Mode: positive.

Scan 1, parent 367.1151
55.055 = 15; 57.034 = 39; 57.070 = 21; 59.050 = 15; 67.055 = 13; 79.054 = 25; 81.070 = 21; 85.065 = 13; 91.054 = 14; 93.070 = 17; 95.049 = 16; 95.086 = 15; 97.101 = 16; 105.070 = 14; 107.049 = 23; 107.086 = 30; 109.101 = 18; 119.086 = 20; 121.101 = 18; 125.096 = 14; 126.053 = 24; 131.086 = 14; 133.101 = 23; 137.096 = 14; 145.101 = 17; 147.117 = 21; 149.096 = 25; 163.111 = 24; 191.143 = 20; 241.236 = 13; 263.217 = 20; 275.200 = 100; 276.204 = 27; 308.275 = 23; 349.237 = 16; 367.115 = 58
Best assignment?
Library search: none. Formula: undetermined. Small ions: 163.111 C11H15O+, 149.096 C10H13O+, 147.117 C11H15+, 145.101 C11H13+, 137.096 C9H13O+, 133.101 C10H13+, 131.086 C10H11+, 125.096 C8H13O+, 121.101 C9H13+, 119.086 C9H11+, 109.101 C8H13+, 107.086 C8H11+, 107.049 C7H7O+, 105.070 C8H9+, 97.101 C7H13+, 95.086 C7H11+, 95.049 C6H7O+, 93.070 C7H9+, 91.054 C7H7+, 85.065 C5H9O+, 81.070 C6H9+, 79.054 C6H7+, 67.055 C5H7+, 59.050 C3H7O+, 57.070 C4H9+, 57.034 C3H5O+, 55.055 C4H7+. RT 4.2 min.

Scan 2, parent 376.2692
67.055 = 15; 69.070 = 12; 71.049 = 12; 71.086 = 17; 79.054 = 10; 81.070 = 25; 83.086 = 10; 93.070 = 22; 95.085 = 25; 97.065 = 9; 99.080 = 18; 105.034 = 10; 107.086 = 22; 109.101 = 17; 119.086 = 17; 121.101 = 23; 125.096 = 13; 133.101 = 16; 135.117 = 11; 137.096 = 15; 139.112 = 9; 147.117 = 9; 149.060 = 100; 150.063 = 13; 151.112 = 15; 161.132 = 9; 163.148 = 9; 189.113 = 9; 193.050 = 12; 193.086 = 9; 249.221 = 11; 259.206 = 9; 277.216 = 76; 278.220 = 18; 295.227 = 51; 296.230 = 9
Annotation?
Ion C19H38NO6+, likely [M+NH4]+ of C19H34O6; structure open. Estimated probability 0.71. RT 4.2 min.
Peak formulas, by exact mass: 67.055 = C5H7+; 69.070 = C5H9+; 71.049 = C4H7O+; 71.086 = C5H11+; 79.054 = C6H7+; 81.070 = C6H9+; 83.086 = C6H11+; 93.070 = C7H9+; 95.085 = C7H11+; 97.065 = C6H9O+; 99.080 = C6H11O+; 105.034 = C7H5O+; 107.086 = C8H11+; 109.101 = C8H13+; 119.086 = C9H11+; 121.101 = C9H13+; 125.096 = C8H13O+; 133.101 = C10H13+; 135.117 = C10H15+; 137.096 = C9H13O+; 139.112 = C9H15O+; 147.117 = C11H15+; 149.060 = C9H9O2+; 151.112 = C10H15O+; 161.132 = C12H17+; 163.148 = C12H19+; 189.113 = C9H17O4+; 193.086 = C11H13O3+; 249.221 = C17H29O+; 259.206 = C18H27O+; 277.216 = C18H29O2+; 295.227 = C18H31O3+

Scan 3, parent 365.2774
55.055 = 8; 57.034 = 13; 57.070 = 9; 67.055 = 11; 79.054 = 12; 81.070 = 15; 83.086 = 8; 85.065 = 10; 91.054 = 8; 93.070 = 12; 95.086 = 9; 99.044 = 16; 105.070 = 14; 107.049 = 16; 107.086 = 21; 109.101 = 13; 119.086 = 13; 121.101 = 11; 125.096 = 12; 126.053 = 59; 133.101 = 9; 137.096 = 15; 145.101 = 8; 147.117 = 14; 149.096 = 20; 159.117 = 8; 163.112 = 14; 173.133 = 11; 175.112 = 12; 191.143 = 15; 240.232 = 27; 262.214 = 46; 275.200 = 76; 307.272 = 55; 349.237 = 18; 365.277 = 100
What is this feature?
Ion formula probably C19H38N2NaO3+. Class: Carboxylic acids and derivatives. Estimated probability 0.89. RT 4.2 min.
Peak formulas, by exact mass: 55.055 = C4H7+; 57.034 = C3H5O+; 57.070 = C4H9+; 67.055 = C5H7+; 79.054 = C6H7+; 81.070 = C6H9+; 83.086 = C6H11+; 85.065 = C5H9O+; 91.054 = C7H7+; 93.070 = C7H9+; 95.086 = C7H11+; 99.044 = C5H7O2+; 105.070 = C8H9+; 107.049 = C7H7O+; 107.086 = C8H11+; 109.101 = C8H13+; 119.086 = C9H11+; 121.101 = C9H13+; 125.096 = C8H13O+; 126.053 = C4H9NNaO2+; 133.101 = C10H13+; 137.096 = C9H13O+; 145.101 = C11H13+; 147.117 = C11H15+; 149.096 = C10H13O+; 159.117 = C12H15+; 163.112 = C11H15O+; 173.133 = C13H17+; 175.112 = C12H15O+; 191.143 = C13H19O+; 240.232 = C15H30NO+; 262.214 = C15H29NNaO+; 307.272 = C17H36N2NaO+; 365.277 = precursor

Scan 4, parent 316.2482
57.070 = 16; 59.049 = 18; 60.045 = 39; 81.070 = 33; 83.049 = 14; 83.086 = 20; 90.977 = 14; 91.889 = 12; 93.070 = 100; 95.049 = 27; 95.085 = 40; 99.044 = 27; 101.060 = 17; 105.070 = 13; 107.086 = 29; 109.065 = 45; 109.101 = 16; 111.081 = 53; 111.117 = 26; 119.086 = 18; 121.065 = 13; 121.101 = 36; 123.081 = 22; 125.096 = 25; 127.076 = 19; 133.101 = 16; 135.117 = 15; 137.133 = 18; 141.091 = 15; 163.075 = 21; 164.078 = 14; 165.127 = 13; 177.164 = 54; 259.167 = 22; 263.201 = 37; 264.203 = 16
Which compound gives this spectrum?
Ion formula probably C17H34NO4+. Estimated probability 0.81. RT 4.2 min.
Peak formulas, by exact mass: 57.070 = C4H9+; 59.049 = C3H7O+; 60.045 = C2H6NO+; 81.070 = C6H9+; 83.049 = C5H7O+; 83.086 = C6H11+; 93.070 = C7H9+; 95.049 = C6H7O+; 95.085 = C7H11+; 99.044 = C5H7O2+; 101.060 = C5H9O2+; 105.070 = C8H9+; 107.086 = C8H11+; 109.065 = C7H9O+; 109.101 = C8H13+; 111.081 = C7H11O+; 111.117 = C8H15+; 119.086 = C9H11+; 121.065 = C8H9O+; 121.101 = C9H13+; 123.081 = C8H11O+; 125.096 = C8H13O+; 127.076 = C7H11O2+; 133.101 = C10H13+; 135.117 = C10H15+; 137.133 = C10H17+; 141.091 = C8H13O2+; 163.075 = C10H11O2+; 165.127 = C11H17O+; 263.201 = C17H27O2+

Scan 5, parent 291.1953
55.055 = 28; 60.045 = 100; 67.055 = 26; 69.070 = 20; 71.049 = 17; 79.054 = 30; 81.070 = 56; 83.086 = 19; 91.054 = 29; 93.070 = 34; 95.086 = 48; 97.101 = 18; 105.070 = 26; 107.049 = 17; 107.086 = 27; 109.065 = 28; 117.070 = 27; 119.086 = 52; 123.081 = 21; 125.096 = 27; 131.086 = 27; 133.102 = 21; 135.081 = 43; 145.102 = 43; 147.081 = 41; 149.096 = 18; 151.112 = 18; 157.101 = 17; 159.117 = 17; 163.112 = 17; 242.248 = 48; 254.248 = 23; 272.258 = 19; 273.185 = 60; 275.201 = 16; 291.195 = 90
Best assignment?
Ion formula C18H27O3+; adduct and structure open. Estimated probability 1.00. RT 4.2 min.
Peak formulas, by exact mass: 55.055 = C4H7+; 67.055 = C5H7+; 69.070 = C5H9+; 71.049 = C4H7O+; 79.054 = C6H7+; 81.070 = C6H9+; 83.086 = C6H11+; 91.054 = C7H7+; 93.070 = C7H9+; 95.086 = C7H11+; 97.101 = C7H13+; 105.070 = C8H9+; 107.049 = C7H7O+; 107.086 = C8H11+; 109.065 = C7H9O+; 117.070 = C9H9+; 119.086 = C9H11+; 123.081 = C8H11O+; 125.096 = C8H13O+; 131.086 = C10H11+; 133.102 = C10H13+; 135.081 = C9H11O+; 145.102 = C11H13+; 147.081 = C10H11O+; 149.096 = C10H13O+; 151.112 = C10H15O+; 157.101 = C12H13+; 159.117 = C12H15+; 163.112 = C11H15O+; 273.185 = C18H25O2+; 291.195 = precursor

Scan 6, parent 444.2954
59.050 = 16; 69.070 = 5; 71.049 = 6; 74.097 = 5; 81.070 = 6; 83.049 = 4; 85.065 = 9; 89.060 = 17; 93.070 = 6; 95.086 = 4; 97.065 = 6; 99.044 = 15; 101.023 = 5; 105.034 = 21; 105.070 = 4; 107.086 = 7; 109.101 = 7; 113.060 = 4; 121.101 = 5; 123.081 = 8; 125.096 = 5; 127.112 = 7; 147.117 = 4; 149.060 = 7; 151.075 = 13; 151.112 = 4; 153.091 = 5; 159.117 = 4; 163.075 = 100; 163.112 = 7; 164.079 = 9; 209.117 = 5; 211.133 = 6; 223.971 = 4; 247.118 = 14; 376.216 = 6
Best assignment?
Ion C23H42NO7+, likely [M+NH4]+ of C23H38O7; structure open. Estimated probability 0.78. RT 4.3 min.
Peak formulas, by exact mass: 59.050 = C3H7O+; 69.070 = C5H9+; 71.049 = C4H7O+; 81.070 = C6H9+; 83.049 = C5H7O+; 85.065 = C5H9O+; 89.060 = C4H9O2+; 93.070 = C7H9+; 95.086 = C7H11+; 97.065 = C6H9O+; 99.044 = C5H7O2+; 101.023 = C4H5O3+; 105.034 = C7H5O+; 105.070 = C8H9+; 107.086 = C8H11+; 109.101 = C8H13+; 113.060 = C6H9O2+; 121.101 = C9H13+; 123.081 = C8H11O+; 125.096 = C8H13O+; 127.112 = C8H15O+; 147.117 = C11H15+; 149.060 = C9H9O2+; 151.075 = C9H11O2+; 151.112 = C10H15O+; 153.091 = C9H13O2+; 159.117 = C12H15+; 163.075 = C10H11O2+; 163.112 = C11H15O+; 209.117 = C12H17O3+; 211.133 = C12H19O3+; 247.118 = C11H19O6+

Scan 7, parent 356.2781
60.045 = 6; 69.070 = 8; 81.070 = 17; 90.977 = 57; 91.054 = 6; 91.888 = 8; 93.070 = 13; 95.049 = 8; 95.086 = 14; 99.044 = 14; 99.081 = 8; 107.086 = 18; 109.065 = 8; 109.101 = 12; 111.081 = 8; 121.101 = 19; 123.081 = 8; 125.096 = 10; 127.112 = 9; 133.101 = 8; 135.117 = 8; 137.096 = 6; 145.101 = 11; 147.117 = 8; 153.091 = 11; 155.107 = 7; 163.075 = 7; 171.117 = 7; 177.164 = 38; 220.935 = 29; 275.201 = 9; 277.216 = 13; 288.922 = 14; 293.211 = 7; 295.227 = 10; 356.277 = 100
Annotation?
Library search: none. Formula: undetermined. Small ions: 155.107 C9H15O2+, 153.091 C9H13O2+, 147.117 C11H15+, 145.101 C11H13+, 137.096 C9H13O+, 135.117 C10H15+, 133.101 C10H13+, 127.112 C8H15O+, 125.096 C8H13O+, 123.081 C8H11O+, 121.101 C9H13+, 111.081 C7H11O+, 109.101 C8H13+, 109.065 C7H9O+, 107.086 C8H11+, 99.081 C6H11O+, 99.044 C5H7O2+, 95.086 C7H11+, 95.049 C6H7O+, 93.070 C7H9+, 91.054 C7H7+, 81.070 C6H9+, 69.070 C5H9+, 60.045 C2H6NO+. RT 4.3 min.

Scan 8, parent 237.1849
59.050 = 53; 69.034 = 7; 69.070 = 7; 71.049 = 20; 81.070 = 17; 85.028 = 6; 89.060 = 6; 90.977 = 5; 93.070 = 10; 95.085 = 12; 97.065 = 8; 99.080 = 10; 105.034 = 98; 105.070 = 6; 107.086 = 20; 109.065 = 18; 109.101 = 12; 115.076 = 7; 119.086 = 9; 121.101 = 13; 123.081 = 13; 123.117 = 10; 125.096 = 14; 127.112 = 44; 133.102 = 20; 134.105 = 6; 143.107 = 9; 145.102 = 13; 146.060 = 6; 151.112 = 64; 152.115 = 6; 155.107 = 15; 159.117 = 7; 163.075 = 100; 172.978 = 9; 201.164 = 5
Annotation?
Ion C15H25O2+, likely [M+H]+ of C15H24O2; structure open. Estimated probability 0.95. RT 4.3 min.
Peak formulas, by exact mass: 59.050 = C3H7O+; 69.034 = C4H5O+; 69.070 = C5H9+; 71.049 = C4H7O+; 81.070 = C6H9+; 85.028 = C4H5O2+; 93.070 = C7H9+; 95.085 = C7H11+; 97.065 = C6H9O+; 99.080 = C6H11O+; 105.034 = C7H5O+; 105.070 = C8H9+; 107.086 = C8H11+; 109.065 = C7H9O+; 109.101 = C8H13+; 115.076 = C6H11O2+; 119.086 = C9H11+; 121.101 = C9H13+; 123.081 = C8H11O+; 123.117 = C9H15+; 125.096 = C8H13O+; 127.112 = C8H15O+; 133.102 = C10H13+; 143.107 = C8H15O2+; 151.112 = C10H15O+; 155.107 = C9H15O2+; 159.117 = C12H15+; 201.164 = C15H21+

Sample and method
Organism: Homo sapiens
Mass spectrometer: Q Exactive
Study design: Pilot test of skin swab samples from people analysed by untargeted LC-MS/MS.
Preparation in this study: Swab extracts dissolved in methanol:water (50:50); 5 ul injection; Q Exactive Thermo mass spectrometer, LC-MS/MS.
Sample: material: skin swab; method: Q Exactive, LC-MS/MS; extract: methanol:water (50:50)
Project: CMI Loreal pilot swab samples test
Keywords: skin
Accession: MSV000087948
